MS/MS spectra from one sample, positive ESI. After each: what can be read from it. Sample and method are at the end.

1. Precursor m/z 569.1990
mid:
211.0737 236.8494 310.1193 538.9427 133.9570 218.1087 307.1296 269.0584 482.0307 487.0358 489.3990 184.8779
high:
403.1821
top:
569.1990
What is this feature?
Best ion formula, uncertain: C28H34NaO11+. Another ion of the same compound would help confirm this. RT 4.0 min.

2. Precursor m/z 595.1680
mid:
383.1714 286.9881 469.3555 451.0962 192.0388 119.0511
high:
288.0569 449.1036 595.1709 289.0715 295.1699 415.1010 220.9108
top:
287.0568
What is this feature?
Composition C27H31O15+; not identified further. RT 2.4 min.

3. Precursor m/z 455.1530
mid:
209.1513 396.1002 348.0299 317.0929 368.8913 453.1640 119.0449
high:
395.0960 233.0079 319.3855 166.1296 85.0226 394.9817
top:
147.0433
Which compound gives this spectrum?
Best ion formula, uncertain: C21H27O11+. (p = 0.80). RT 3.0 min.
Assigned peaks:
  147.0433 C9H7O2+
  209.1513 C13H21O2+
  395.0960 C18H19O10+ loss of C3H8O

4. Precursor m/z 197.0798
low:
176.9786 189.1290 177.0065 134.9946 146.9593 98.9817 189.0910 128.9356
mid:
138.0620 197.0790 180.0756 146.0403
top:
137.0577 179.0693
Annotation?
Composition C10H13O4+; not identified further. This scan alone may not settle the call. Some main peaks are unassigned, so the spectrum may be mixed. RT 2.0 min.

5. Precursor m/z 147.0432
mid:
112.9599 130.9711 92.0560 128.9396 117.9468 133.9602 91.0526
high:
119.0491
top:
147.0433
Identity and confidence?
Best ion formula, uncertain: C9H7O2+. RT 2.1 min.

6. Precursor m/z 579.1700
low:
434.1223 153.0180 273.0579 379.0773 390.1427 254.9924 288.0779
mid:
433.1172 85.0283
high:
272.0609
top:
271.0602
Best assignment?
[M+H]+ of C27H30O14; a weak lead is Isorhoifolin, CC1OC(OCC2OC(Oc3cc(O)c4c(=O)cc(-c5ccc(O)cc5)oc4c3)C(O)C(O)C2O)C(O)C(O)C1O or something close to it. (p = 0.65). RT 2.6 min.
Candidates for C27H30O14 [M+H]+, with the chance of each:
  Isorhoifolin, CC1OC(OCC2OC(Oc3cc(O)c4c(=O)cc(-c5ccc(O)cc5)oc4c3)C(O)C(O)C2O)C(O)C(O)C1O 65%
  something else 35%
Assigned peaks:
  85.0283 C4H5O2+
  271.0602 C15H11O5+

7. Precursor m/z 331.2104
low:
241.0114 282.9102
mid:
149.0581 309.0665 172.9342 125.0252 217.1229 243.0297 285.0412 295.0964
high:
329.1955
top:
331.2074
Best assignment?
Best ion formula, uncertain: C15H32NaO6+. Another ion of the same compound would help confirm this. RT 3.0 min.

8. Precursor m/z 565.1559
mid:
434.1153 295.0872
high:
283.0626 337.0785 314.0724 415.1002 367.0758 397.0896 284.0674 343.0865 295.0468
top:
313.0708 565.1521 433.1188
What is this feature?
Composition C26H29O14+; not identified further. RT 2.3 min.

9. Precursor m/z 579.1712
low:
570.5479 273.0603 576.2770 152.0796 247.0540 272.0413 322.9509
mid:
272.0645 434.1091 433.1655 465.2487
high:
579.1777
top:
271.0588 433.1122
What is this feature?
[M+H]+ of C27H30O14; a weak lead is Isorhoifolin, CC1OC(OCC2OC(Oc3cc(O)c4c(=O)cc(-c5ccc(O)cc5)oc4c3)C(O)C(O)C2O)C(O)C(O)C1O or something close to it. (p = 0.65). RT 2.7 min.
Candidates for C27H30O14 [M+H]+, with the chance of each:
  Isorhoifolin, CC1OC(OCC2OC(Oc3cc(O)c4c(=O)cc(-c5ccc(O)cc5)oc4c3)C(O)C(O)C2O)C(O)C(O)C1O 65%
  something else 35%
Assigned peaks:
  271.0588 C15H11O5+
  433.1122 C21H21O10+

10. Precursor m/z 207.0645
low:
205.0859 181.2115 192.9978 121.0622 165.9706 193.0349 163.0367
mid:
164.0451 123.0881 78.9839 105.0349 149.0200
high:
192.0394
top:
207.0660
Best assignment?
Ion C11H11O4+, likely [M+H]+ of C11H10O4; structure open. RT 4.2 min.

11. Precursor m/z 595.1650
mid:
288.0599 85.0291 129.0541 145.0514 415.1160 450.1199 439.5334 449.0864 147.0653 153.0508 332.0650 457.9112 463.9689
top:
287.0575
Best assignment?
Composition C27H31O15+; not identified further. RT 2.6 min.

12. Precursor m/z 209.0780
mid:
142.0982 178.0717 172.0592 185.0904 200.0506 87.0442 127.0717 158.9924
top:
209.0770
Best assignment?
Best ion formula, uncertain: C9H14NaO4+. Another ion of the same compound would help confirm this. RT 2.6 min.

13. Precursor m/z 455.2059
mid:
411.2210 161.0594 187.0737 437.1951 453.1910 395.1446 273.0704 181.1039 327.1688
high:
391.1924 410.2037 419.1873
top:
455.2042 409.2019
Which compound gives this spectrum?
Best ion formula, uncertain: C26H31O7+. (p = 0.85). RT 3.8 min.
Assigned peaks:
  161.0594 C10H9O2+
  187.0737 C12H11O2+
  391.1924 C25H27O4+ loss of CH2O2 + H2O
  395.1446 C23H23O6+ loss of C3H8O
  409.2019 C25H29O5+ loss of CH2O2
  419.1873 C26H27O5+ loss of 2 H2O
  437.1951 C26H29O6+ loss of H2O
  455.2042 C26H31O7+ precursor

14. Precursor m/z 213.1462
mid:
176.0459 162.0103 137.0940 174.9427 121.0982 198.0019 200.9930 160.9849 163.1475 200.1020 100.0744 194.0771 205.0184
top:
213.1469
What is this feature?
Composition C10H22NaO3+; not identified further. Another ion of the same compound would help confirm this. RT 3.8 min.

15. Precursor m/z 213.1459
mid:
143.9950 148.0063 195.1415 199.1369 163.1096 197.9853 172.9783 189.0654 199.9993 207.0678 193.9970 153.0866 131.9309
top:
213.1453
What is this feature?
Composition C10H22NaO3+; not identified further. Another ion of the same compound would help confirm this. RT 3.8 min.

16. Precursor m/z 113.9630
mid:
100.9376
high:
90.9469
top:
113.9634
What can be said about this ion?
Likely inorganic or metal-containing ion. This scan alone may not settle the call. (p = 0.74). RT 2.7 min.

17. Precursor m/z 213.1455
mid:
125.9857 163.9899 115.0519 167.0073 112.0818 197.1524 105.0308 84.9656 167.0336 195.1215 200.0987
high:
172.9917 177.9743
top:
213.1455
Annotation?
Best ion formula, uncertain: C10H22NaO3+. Another ion of the same compound would help confirm this. RT 3.7 min.

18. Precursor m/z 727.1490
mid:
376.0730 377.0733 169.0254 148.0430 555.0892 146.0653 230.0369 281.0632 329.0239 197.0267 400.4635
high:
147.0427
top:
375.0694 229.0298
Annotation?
Best ion formula, uncertain: C32H32NaO18+. (p = 0.84). RT 2.9 min.
Assigned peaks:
  147.0427 C9H7O2+
  169.0254 C9H6NaO2+
  229.0298 C7H10NaO7+
  377.0733 C14H17O12+
  555.0892 C30H19O11+

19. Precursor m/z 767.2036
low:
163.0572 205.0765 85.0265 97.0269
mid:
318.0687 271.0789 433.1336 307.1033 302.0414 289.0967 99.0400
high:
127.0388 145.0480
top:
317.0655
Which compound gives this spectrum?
Ion C34H39O20+, likely [M+H]+ of C34H38O20; structure open. (p = 0.84). RT 3.3 min.
Candidates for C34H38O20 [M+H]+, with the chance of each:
  COc1cc(-c2oc3cc(O)cc(O)c3c(=O)c2OC2OC(COC(=O)CC(C)(O)CC(=O)O)C(O)C(O)C2OC2OC(C)C(=O)C(O)C2O)ccc1O (in silico) 11%
  something else 89%
Assigned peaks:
  127.0388 C6H7O3+
  145.0480 C6H9O4+
  271.0789 C12H15O7+
  307.1033 C12H19O9+
  317.0655 C16H13O7+
  433.1336 C18H25O12+

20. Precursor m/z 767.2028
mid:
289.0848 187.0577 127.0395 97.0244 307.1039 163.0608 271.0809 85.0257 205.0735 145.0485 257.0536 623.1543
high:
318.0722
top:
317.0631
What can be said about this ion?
Ion C34H39O20+, likely [M+H]+ of C34H38O20; structure open. (p = 0.81). RT 3.3 min.
Candidates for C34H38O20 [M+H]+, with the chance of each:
  COc1cc(-c2oc3cc(O)cc(O)c3c(=O)c2OC2OC(COC(=O)CC(C)(O)CC(=O)O)C(O)C(O)C2OC2OC(C)C(=O)C(O)C2O)ccc1O (in silico) 11%
  something else 89%
Assigned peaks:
  127.0395 C6H7O3+
  145.0485 C6H9O4+
  163.0608 C6H11O5+
  271.0809 C12H15O7+
  289.0848 C19H13O3+
  307.1039 C12H19O9+
  317.0631 C16H13O7+
  623.1543 C28H31O16+

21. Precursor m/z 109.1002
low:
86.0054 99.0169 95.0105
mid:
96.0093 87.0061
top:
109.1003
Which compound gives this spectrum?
Best ion formula, uncertain: C8H13+. This scan alone may not settle the call. RT 2.2 min.

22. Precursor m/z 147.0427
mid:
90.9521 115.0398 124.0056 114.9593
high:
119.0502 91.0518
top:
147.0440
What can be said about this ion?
Best ion formula, uncertain: C9H7O2+. This scan alone may not settle the call. RT 1.6 min.

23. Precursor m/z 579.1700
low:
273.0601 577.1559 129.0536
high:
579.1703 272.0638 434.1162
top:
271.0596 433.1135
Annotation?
[M+H]+ of C27H30O14; a weak lead is Isorhoifolin, CC1OC(OCC2OC(Oc3cc(O)c4c(=O)cc(-c5ccc(O)cc5)oc4c3)C(O)C(O)C2O)C(O)C(O)C1O or something close to it. (p = 0.67). RT 2.7 min.
Candidates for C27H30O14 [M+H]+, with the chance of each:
  Isorhoifolin, CC1OC(OCC2OC(Oc3cc(O)c4c(=O)cc(-c5ccc(O)cc5)oc4c3)C(O)C(O)C2O)C(O)C(O)C1O 67%
  something else 33%
Assigned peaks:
  271.0596 C15H11O5+
  433.1135 C21H21O10+
  579.1703 C27H31O14+ precursor

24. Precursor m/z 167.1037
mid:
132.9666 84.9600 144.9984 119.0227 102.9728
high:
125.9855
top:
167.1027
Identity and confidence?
Best ion formula, uncertain: C8H16NaO2+. This scan alone may not settle the call. RT 2.0 min.

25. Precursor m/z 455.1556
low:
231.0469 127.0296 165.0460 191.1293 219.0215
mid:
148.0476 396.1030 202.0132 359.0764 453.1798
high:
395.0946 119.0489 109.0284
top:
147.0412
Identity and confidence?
Composition C21H27O11+; not identified further. This scan alone may not settle the call. Some main peaks are unassigned, so the spectrum may be mixed. RT 3.0 min.

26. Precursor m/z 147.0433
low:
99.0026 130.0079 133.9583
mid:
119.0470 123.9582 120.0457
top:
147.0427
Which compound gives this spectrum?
Composition C9H7O2+; not identified further. This scan alone may not settle the call. RT 2.1 min.

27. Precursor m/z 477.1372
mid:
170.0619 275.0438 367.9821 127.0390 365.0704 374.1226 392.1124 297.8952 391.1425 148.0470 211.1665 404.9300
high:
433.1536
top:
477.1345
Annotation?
Composition C21H26NaO11+; not identified further. Another ion of the same compound would help confirm this. RT 3.0 min.

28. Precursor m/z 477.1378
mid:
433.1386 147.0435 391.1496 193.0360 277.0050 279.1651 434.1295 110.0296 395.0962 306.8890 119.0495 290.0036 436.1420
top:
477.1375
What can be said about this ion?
Composition C21H26NaO11+; not identified further. Another ion of the same compound would help confirm this. RT 3.0 min.

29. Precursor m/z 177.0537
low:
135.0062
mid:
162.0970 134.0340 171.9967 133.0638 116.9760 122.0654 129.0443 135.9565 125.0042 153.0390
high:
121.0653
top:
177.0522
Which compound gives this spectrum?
Mass differences fit CO2 to 133.0638. RT 3.4 min.

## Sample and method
Source: Citrus medica
Mass spectrometer: maXis 4G
Sample metadata: strain: Citron; material: leaf; extract: ethanol
Project: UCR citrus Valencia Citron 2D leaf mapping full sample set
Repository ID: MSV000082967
